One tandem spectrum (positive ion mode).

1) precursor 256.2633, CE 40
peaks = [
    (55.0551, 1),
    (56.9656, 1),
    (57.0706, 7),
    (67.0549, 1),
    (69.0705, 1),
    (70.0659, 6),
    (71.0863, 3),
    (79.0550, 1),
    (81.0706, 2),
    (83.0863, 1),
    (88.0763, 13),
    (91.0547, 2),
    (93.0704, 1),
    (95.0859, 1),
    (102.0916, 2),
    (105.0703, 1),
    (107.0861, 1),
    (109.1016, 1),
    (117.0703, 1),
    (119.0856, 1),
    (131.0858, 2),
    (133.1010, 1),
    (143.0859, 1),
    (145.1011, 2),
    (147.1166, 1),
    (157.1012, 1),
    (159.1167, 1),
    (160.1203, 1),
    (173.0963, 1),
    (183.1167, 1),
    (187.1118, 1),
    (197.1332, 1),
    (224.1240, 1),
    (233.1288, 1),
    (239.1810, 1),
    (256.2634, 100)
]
C16H34NO+; most likely C16H33NO as [M+H]+. No structure assigned. (p = 0.84). Observed at 4.9 min.
Peak assignments: 256.2634 C16H34NO+ (precursor) | 109.1016 C8H13+ | 107.0861 C8H11+ | 102.0916 C5H12NO+ | 95.0859 C7H11+ | 93.0704 C7H9+ | 88.0763 C4H10NO+ | 83.0863 C6H11+ | 81.0706 C6H9+ | 79.0550 C6H7+ | 71.0863 C5H11+ | 70.0659 C4H8N+ | 69.0705 C5H9+ | 67.0549 C5H7+ | 57.0706 C4H9+ | 55.0551 C4H7+
Ranked candidates: Palmitamide, CCCCCCCCCCCCCCCC(N)=O as [M+H]+ 0.20 | 4-Dodecylmorpholine, CCCCCCCCCCCCN1CCOCC1 as [M+H]+ 0.13 | Lauryldiethanolamine, CCCCCCCCCCCCN(CCO)CCO as [M+H-H2O]+ 0.04 | other 0.63

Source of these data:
Organism: Mus musculus
Acquired on: ABI Sciex 5600 TripleTOF
Sample: treatment: ovariectomy plus saline injection; material: Feces; chromatography: Reversed phase; ACQUITY UPLC BEH C18 (100 x 2.1mm,1.7um)
Dataset: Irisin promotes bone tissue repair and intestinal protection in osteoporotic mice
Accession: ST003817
